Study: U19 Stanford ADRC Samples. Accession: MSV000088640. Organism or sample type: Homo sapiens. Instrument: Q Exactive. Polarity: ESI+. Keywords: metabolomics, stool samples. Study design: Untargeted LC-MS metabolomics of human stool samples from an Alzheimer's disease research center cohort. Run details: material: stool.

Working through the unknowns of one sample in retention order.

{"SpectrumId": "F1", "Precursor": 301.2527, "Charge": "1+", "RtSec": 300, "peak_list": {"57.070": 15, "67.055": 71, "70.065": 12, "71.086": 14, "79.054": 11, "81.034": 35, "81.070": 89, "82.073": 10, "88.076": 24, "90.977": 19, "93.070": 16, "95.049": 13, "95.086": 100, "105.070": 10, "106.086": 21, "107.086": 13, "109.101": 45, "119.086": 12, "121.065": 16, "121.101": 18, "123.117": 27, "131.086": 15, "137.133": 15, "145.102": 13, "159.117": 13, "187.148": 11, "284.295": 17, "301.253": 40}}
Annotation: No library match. Formula: undetermined. Low-mass fragments fit 159.117 C12H15+, 145.102 C11H13+, 137.133 C10H17+, 131.086 C10H11+, 123.117 C9H15+, 121.101 C9H13+, 121.065 C8H9O+, 119.086 C9H11+, 109.101 C8H13+, 107.086 C8H11+, 105.070 C8H9+, 95.086 C7H11+, 95.049 C6H7O+, 93.070 C7H9+, 88.076 C4H10NO+, 81.070 C6H9+, 81.034 C5H5O+, 79.054 C6H7+, 71.086 C5H11+, 70.065 C4H8N+, 67.055 C5H7+, 57.070 C4H9+.

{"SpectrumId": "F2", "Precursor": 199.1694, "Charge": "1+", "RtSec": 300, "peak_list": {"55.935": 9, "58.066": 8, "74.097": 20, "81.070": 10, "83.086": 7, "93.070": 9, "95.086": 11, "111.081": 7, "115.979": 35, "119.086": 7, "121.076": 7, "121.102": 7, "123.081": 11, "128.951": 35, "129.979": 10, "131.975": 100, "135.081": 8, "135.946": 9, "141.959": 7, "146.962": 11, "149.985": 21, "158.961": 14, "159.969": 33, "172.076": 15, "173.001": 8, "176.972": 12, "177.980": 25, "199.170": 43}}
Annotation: Best ion formula, uncertain: C12H23O2+. Possibly formed in the source. Much of the strong signal is not assigned to this ion.

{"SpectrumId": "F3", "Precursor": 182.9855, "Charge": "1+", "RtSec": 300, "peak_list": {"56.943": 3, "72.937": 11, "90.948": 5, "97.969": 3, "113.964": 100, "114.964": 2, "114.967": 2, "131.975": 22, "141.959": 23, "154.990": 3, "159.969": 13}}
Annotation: Likely inorganic or metal-containing ion.

{"SpectrumId": "F4", "Precursor": 408.3109, "Charge": "1+", "RtSec": 302, "peak_list": {"90.977": 4, "95.086": 4, "107.086": 4, "109.101": 3, "121.101": [4, "C9H13+"], "123.024": 23, "133.065": [23, "C9H9O+"], "147.117": 3, "159.044": [100, "C10H7O2+"], "159.117": 3, "160.047": 10, "176.051": 4, "197.190": [5, "C13H25O+"], "213.164": [6, "C16H21+ (C8H21NO4 lost)"], "216.082": 4, "227.179": 3, "255.082": 3, "297.092": 26, "298.095": 5, "314.099": 3, "319.242": [7, "C24H31+ (H11NO4 lost)"], "337.253": [37, "C24H33O+ (H9NO3 lost)"], "338.256": 10, "355.263": [78, "C24H35O2+ (2 H2O + NH3 lost)"], "356.267": 24, "373.274": [29, "C24H37O3+ (H2O + NH3 lost)"], "374.277": 8, "408.310": [7, "C24H42NO4+ precursor"]}}
Annotation: [M+NH4]+ of C24H38O4; a weak lead is 3a,7k-chenodeoxy-cholic-acid, CC(CCC(=O)O)C1CCC2C3C(=O)CC4CC(O)CCC4(C)C3CCC12C or something close to it. Likely class: Steroids and steroid derivatives.
Chance of each structure for C24H38O4 [M+NH4]+: 3a,7k-chenodeoxy-cholic-acid, CC(CCC(=O)O)C1CCC2C3C(=O)CC4CC(O)CCC4(C)C3CCC12C: 0.46 | Apocholic acid, CC(CCC(=O)O)C1CCC2=C3CCC4CC(O)CCC4(C)C3CC(O)C21C: 0.24 | CC(CCC(=O)O)C1CCC2C3CC(=O)C4CC(O)CCC4(C)C3CCC12C: 0.09 | none of these: 0.21

{"SpectrumId": "F5", "Precursor": 360.1805, "Charge": "1+", "RtSec": 302, "peak_list": {"67.054": 2, "74.097": 3, "81.070": [5, "C6H9+"], "95.086": 2, "105.034": [10, "C7H5O+"], "106.050": 4, "109.101": 2, "120.045": 3, "121.101": 2, "149.060": [100, "C9H9O2+"], "150.063": 6, "163.075": [17, "C10H11O2+ (C10H15NO3 lost)"], "298.274": 2}}
Annotation: Best ion formula, uncertain: C20H26NO5+.

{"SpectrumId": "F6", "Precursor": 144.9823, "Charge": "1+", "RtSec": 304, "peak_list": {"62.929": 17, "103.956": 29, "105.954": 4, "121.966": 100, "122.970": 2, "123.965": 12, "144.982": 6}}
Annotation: Likely inorganic or metal-containing ion.

{"SpectrumId": "F7", "Precursor": 312.1597, "Charge": "1+", "RtSec": 305, "peak_list": {"60.045": [23, "C2H6NO+"], "69.070": [17, "C5H9+"], "81.070": 2, "84.081": [5, "C5H10N+ tetrahydropyridinium (piperidine type)"], "86.097": [9, "C5H12N+"], "95.086": 3, "109.101": 4, "112.076": [59, "C6H10NO+"], "113.079": 3, "131.049": [7, "C9H7O+ (C10H15NO2 lost)"], "141.070": [16, "C11H9+ (C8H13NO3 lost)"], "161.060": [5, "C10H9O2+ (C9H13NO lost)"], "164.107": [5, "C10H14NO+ (C9H8O2 lost)"], "169.065": [48, "C12H9O+ (C7H13NO2 lost)"], "170.069": 6, "197.060": [16, "C13H9O2+ (C6H13NO lost)"], "198.065": 2, "199.076": [18, "C13H11O2+ (C6H11NO lost)"], "220.906": 3, "227.070": [100, "C14H11O3+ (C5H11N lost)"], "228.074": 15, "248.901": 6, "266.911": 3, "268.263": 12, "277.216": 5, "293.212": 3, "295.227": 6, "312.160": [23, "C19H22NO3+ precursor"]}}
Annotation: [M+H]+ of C19H21NO3, probably Piperettine, O=C(C=CC=CC=Cc1ccc2c(c1)OCO2)N1CCCCC1. Likely class: Benzodioxoles.
Chance of each structure for C19H21NO3 [M+H]+: Piperettine, O=C(C=CC=CC=Cc1ccc2c(c1)OCO2)N1CCCCC1: 0.71 | none of these: 0.29

{"SpectrumId": "F8", "Precursor": 375.2511, "Charge": "1+", "RtSec": 307, "peak_list": {"62.060": 8, "67.055": [3, "C5H7+"], "69.070": [2, "C5H9+"], "79.075": 2, "81.070": [2, "C6H9+"], "83.049": [2, "C5H7O+"], "83.879": 2, "90.977": 5, "91.892": 4, "95.086": [3, "C7H11+"], "97.065": [2, "C6H9O+"], "105.033": [4, "C7H5O+"], "110.969": [2, "C2NaO4+"], "131.065": 2, "139.113": 2, "145.044": 2, "149.060": [42, "C9H9O2+"], "150.063": 3, "158.817": 3, "246.032": 2, "315.229": [12, "C19H32NaO2+ (C2H4O2 lost)"], "316.234": 4, "317.244": 2, "362.682": 2, "375.251": [100, "C21H36NaO4+ precursor"]}}
Annotation: Ion C21H36NaO4+, likely [M+Na]+ of C21H36O4; structure open.
